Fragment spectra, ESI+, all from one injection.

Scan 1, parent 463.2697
383.3117 999 C21H44NaO4+
384.3188 241
385.3106 32
461.3221 56
463.2677 214 C21H44NaO7S+ (precursor)
What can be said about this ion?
Tentatively 2-[2-(2-pentadecoxyethoxy)ethoxy]ethyl hydrogen sulfate, CCCCCCCCCCCCCCCOCCOCCOCCOS(=O)(=O)O or a related isomer (C21H44O7S, [M+Na]+). (p = 0.70). Retention 7.3 min.
Chance of each structure for C21H44O7S [M+Na]+: 2-[2-(2-pentadecoxyethoxy)ethoxy]ethyl hydrogen sulfate, CCCCCCCCCCCCCCCOCCOCCOCCOS(=O)(=O)O (0.70); not listed (0.30)

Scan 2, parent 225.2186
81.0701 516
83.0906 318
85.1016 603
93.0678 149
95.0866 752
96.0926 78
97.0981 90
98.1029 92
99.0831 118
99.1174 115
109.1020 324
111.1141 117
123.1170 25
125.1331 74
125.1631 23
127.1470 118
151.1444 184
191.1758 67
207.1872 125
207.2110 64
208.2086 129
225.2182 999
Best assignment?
By mass alone: 127.1470 C9H19+. Retention 7.3 min.

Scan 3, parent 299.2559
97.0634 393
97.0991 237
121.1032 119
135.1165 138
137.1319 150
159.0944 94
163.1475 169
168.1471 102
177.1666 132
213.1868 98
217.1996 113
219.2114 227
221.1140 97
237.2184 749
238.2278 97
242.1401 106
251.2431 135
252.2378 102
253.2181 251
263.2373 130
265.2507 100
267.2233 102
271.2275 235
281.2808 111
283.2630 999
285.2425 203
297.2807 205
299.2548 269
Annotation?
Best ion formula, uncertain: C18H35O3+. Retention 7.3 min.

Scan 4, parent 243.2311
83.0489 7 C5H7O+
85.1001 42 C6H13+
89.0594 57
95.0899 7
97.0645 7 C6H9O+
101.0599 16 C5H9O2+
103.0749 66 C5H11O2+
117.0907 30 C6H13O2+
118.0958 9
121.0845 18
121.1070 11
123.1240 7
125.0924 8
131.1101 18
139.1148 7
145.1156 6
149.1313 9
153.1302 8
163.1538 7
173.1469 7
177.1638 7 C13H21+
187.1666 12
201.1861 8 C12H25O2+
205.1964 8
223.1803 7
223.2044 5
225.2295 6
243.2299 999 C15H31O2+ (precursor)
Which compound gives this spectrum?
C15H31O2+; most likely C15H30O2 as [M+H]+. No structure assigned. (p = 0.93). Retention 7.3 min.
Chance of each structure for C15H30O2 [M+H]+: Pentadecanoic acid, CCCCCCCCCCCCCCC(=O)O (0.21); Methyl tetradecanoate, CCCCCCCCCCCCCC(=O)OC (0.06); not listed (0.73)

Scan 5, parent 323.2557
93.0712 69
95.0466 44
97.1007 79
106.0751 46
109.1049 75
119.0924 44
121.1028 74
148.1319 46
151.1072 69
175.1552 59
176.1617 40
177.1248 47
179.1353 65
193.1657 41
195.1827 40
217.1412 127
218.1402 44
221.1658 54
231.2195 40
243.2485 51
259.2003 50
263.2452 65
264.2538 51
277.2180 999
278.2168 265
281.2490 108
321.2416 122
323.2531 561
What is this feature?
By mass alone: 97.1007 C7H13+. Formula candidates: C20H35O3+ (score 0.21, explains 32%). Retention 7.3 min.

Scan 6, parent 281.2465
83.0834 65
97.1003 197 C7H13+
109.1043 122
111.1164 342 C8H15+
121.1005 64 C9H13+
125.1355 152
139.1458 74
149.1333 89 C11H17+
153.1606 85
161.1353 96
165.1271 91 C11H17O+
167.1450 111
169.1198 107
171.1319 62
175.1457 120
179.1446 109
185.1547 100 C11H21O2+
189.1666 114
193.1612 100
199.1708 93
207.1710 72
237.2240 106
245.2284 381
246.2313 63
263.2367 999 C18H31O+
264.2434 213
265.2547 81
281.2469 316 C18H33O2+ (precursor)
Identity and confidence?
The ion is C18H33O2+. A better scan would help confirm this. (p = 0.98). Retention 7.3 min.

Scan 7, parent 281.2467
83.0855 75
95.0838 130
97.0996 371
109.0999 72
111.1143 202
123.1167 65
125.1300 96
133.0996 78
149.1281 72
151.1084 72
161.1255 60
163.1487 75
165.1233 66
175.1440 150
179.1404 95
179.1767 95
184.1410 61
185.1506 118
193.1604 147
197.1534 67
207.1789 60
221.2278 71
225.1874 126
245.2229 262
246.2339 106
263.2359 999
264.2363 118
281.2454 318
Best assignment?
The ion is C18H33O2+. A better scan would help confirm this. Retention 7.4 min.

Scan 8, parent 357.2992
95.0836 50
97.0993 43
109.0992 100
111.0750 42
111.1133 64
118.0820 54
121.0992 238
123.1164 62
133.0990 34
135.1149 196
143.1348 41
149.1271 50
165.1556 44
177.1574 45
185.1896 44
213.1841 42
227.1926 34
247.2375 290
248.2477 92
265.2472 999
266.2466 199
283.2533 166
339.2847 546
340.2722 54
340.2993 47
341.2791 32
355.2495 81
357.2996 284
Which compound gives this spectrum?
The ion is C21H41O4+. A better scan would help confirm this. Much of the strong signal is not assigned to this ion. Retention 7.4 min.

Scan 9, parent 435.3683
89.0587 118
97.0939 60
99.1217 33
107.0662 38
127.1449 85
133.0854 564
134.0873 41
152.1012 69
165.1353 44
177.1116 198
178.1111 46
187.1544 34
195.1224 56 C8H19O5+
197.1585 33
197.2153 38
208.1314 34
221.1347 104
222.1372 32
239.1492 691 C10H23O6+
240.1480 87
241.2556 93
269.2476 44
285.2785 99 C18H37O2+
286.2719 44
329.3174 36
347.3022 42
391.3302 59
435.3698 999 C24H51O6+ (precursor)
What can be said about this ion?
C24H51O6+; most likely C24H50O6 as [M+H]+. No structure assigned. (p = 0.75). Retention 7.4 min.
Chance of each structure for C24H50O6 [M+H]+: CCCCCCCCCCCCCCOCCOCCOCCOCCOCCO (0.38); CCCCCCCCOCCOCCOCCOCCOCCOCCCCCC (0.03); not listed (0.59)

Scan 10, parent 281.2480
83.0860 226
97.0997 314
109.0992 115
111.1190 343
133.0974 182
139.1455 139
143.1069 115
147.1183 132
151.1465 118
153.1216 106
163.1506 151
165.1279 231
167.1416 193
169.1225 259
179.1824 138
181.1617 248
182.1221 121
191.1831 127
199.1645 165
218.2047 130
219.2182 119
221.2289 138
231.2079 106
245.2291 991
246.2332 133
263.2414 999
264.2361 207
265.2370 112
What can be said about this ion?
The ion is C18H33O2+. Retention 7.4 min.

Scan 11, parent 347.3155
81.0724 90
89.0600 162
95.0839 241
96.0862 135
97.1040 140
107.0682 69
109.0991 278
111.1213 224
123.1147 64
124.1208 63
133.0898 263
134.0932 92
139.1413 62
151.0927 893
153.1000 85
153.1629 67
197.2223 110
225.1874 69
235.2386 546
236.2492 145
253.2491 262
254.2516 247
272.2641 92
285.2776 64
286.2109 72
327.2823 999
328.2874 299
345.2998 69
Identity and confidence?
By mass alone: 89.0600 C4H9O2+. Retention 7.4 min.

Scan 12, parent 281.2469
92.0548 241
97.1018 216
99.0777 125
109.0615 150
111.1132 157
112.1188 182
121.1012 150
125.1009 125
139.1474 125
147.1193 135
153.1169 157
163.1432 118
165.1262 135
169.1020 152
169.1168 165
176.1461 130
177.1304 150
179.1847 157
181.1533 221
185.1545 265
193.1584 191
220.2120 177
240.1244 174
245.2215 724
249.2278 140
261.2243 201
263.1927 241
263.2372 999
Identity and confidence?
The ion is C18H33O2+. Much of the strong signal is not assigned to this ion. Retention 7.4 min.

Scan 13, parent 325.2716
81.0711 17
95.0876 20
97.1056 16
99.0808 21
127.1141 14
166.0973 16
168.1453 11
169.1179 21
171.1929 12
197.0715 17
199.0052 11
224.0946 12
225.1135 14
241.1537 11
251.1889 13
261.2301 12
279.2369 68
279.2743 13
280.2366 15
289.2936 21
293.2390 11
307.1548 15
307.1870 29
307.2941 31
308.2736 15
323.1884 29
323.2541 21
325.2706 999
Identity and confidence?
Best ion formula, uncertain: C20H37O3+. A better scan would help confirm this. Retention 7.5 min.

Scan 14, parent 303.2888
83.0867 176 C6H11+
107.0698 999 C4H11O3+
108.0780 176
113.0535 104
127.1551 126
146.0865 185
175.1059 41
187.1441 150
237.1281 113
284.2452 98
285.2298 89
285.2611 74
301.0732 74
301.1613 117
303.2883 274 C18H39O3+ (precursor)
Annotation?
Best ion formula, uncertain: C18H39O3+. (p = 0.76). Retention 7.5 min.
Chance of each structure for C18H38O3 [M+H]+: 2-(2-tetradecan-7-yloxyethoxy)ethanol, CCCCCCCC(CCCCCC)OCCOCCO (0.05); 5-butoxyperoxy-5-butyldecane, CCCCCC(CCCC)(CCCC)OOOCCCC (0.04); 2-methoxy-3-tetradecoxypropan-1-ol, CCCCCCCCCCCCCCOCC(CO)OC (0.03); not listed (0.88)

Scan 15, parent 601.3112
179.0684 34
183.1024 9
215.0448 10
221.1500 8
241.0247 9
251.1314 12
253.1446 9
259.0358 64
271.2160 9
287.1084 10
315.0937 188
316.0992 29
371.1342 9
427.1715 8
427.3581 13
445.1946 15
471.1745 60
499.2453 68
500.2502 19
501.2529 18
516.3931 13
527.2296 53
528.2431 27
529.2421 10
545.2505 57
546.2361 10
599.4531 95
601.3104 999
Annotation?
C28H51NaO10P+; most likely C28H51O10P as [M+Na]+. No structure assigned. Retention 7.5 min.

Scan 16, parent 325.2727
95.0832 90
98.9796 77
109.1030 148
111.1240 93
139.1503 82
149.0950 194 C10H13O+
151.1054 90
151.1522 164
167.1437 98 C11H19O+
169.1191 91
179.1098 102
183.0555 78
185.1347 75
195.1310 112
231.0650 137
231.1565 82
231.1833 87
243.2178 104
245.2236 86
263.2352 75 C18H31O+
277.2164 215 C18H29O2+
278.2167 268
279.2319 999 C18H31O2+
280.2384 290
299.1054 82
307.1990 74
309.2081 74
325.2746 593 C20H37O3+ (precursor)
Which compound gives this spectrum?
Best ion formula, uncertain: C20H37O3+. (p = 0.84). Retention 7.5 min.

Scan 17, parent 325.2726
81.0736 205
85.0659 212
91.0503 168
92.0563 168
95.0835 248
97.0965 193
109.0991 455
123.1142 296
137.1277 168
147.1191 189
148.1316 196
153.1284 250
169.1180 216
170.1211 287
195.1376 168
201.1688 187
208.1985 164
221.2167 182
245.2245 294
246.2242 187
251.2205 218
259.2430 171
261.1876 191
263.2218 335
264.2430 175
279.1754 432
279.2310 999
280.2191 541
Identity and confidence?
Losses from the precursor: C2H6O to 279.2310. By mass alone: 153.1284 C10H17O+, 85.0659 C5H9O+. Retention 7.5 min.

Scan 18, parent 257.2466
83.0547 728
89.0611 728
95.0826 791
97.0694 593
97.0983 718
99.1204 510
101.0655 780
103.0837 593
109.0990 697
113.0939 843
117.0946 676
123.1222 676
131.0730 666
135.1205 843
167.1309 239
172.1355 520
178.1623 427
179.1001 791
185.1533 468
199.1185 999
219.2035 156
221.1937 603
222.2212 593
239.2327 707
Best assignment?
Best ion formula, uncertain: C16H33O2+. Retention 7.5 min.

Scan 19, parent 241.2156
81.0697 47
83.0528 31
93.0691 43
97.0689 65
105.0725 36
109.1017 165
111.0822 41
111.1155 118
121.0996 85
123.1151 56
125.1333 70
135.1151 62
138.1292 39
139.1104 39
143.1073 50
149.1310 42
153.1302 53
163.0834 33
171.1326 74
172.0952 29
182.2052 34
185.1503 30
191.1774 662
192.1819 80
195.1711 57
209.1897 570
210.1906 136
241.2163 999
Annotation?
Best ion formula, uncertain: C15H29O2+. A better scan would help confirm this. Retention 7.5 min.

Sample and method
Organism or sample type: Homo sapiens
Acquired on: maXis
Preparation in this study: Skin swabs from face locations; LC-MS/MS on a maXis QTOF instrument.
Treatment: Colgate facial cleanser
Time: day 1, 8 hours after first use
Material: facial skin swab
Dataset: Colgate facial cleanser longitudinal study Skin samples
Tags: Facial cleanser, skin, temporal
Repository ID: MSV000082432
